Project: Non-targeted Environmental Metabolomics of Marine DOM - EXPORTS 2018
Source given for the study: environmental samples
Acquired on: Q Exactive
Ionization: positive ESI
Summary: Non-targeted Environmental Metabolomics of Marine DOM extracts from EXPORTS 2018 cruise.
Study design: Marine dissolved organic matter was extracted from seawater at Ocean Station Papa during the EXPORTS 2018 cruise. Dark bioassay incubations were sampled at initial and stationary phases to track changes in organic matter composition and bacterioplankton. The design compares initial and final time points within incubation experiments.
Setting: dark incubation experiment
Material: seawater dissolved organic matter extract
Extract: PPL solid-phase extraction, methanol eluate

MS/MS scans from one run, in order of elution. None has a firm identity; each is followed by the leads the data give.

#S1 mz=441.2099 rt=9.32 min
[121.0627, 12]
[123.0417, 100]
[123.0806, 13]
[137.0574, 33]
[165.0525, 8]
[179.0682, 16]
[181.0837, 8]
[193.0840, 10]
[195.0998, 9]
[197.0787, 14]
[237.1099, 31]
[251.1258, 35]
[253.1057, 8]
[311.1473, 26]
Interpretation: Main product ions: 251.1258 C12H20NaO4+, 237.1099 C11H18NaO4+, 137.0574 C6H10NaO2+, 123.0417 C5H8NaO2+. Likely formula C20H34O9 ([M+Na]+, ion C20H34NaO9+). Estimated probability 0.79.

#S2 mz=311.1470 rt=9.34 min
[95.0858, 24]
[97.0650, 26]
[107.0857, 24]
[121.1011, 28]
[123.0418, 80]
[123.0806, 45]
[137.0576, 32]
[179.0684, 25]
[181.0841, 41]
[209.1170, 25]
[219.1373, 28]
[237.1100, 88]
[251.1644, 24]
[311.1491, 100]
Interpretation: By mass alone: 121.1011 C9H13+, 107.0857 C8H11+, 97.0650 C6H9O+, 95.0858 C7H11+. Formula candidates: C14H24NaO6+ (score 0.12, explains 91%).

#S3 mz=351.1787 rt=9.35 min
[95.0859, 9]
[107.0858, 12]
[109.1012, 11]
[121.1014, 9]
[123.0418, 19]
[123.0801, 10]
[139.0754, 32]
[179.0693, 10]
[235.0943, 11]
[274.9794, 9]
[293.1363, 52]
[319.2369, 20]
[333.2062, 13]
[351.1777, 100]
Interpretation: Likely formula C17H28O6 ([M+Na]+, ion C17H28NaO6+). This scan alone may not settle the call. Estimated probability 0.79.

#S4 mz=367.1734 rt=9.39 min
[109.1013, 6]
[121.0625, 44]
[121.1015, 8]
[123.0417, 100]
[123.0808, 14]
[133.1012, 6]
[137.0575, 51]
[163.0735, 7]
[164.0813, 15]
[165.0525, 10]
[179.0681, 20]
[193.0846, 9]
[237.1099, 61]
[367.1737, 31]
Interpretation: Peaks explained: 237.1099 C11H18NaO4+, 123.0417 C5H8NaO2+. Likely formula C17H28O7 ([M+Na]+, ion C17H28NaO7+). Estimated probability 0.80.

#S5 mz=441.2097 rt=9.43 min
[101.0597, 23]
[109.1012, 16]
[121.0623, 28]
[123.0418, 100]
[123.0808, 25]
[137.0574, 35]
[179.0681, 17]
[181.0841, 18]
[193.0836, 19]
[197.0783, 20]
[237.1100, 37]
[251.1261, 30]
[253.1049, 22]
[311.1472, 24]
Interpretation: Likely formula C20H34O9 ([M+Na]+, ion C20H34NaO9+). Estimated probability 0.77.

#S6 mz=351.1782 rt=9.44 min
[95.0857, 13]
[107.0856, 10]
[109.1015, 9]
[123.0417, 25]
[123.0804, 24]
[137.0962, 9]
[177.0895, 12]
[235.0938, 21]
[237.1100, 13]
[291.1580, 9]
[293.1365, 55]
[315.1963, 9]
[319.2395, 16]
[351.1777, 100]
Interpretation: Mass differences fit C2H4O2 to 291.1580. Likely formula C17H28O6 ([M+Na]+, ion C17H28NaO6+). This scan alone may not settle the call. Estimated probability 0.82.

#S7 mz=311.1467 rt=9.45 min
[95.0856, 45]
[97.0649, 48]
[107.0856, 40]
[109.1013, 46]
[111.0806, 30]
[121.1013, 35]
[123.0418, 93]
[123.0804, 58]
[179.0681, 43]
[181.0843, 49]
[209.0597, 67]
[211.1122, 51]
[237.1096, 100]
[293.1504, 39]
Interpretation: By mass alone: 121.1013 C9H13+, 111.0806 C7H11O+, 109.1013 C8H13+, 107.0856 C8H11+, 97.0649 C6H9O+, 95.0856 C7H11+.

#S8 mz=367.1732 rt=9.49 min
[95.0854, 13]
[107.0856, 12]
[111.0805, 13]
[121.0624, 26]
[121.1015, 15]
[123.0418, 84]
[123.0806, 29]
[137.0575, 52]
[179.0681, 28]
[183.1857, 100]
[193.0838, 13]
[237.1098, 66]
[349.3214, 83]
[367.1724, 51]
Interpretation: Likely formula C17H28O7 ([M+Na]+, ion C17H28NaO7+). This scan alone may not settle the call. Estimated probability 0.79.
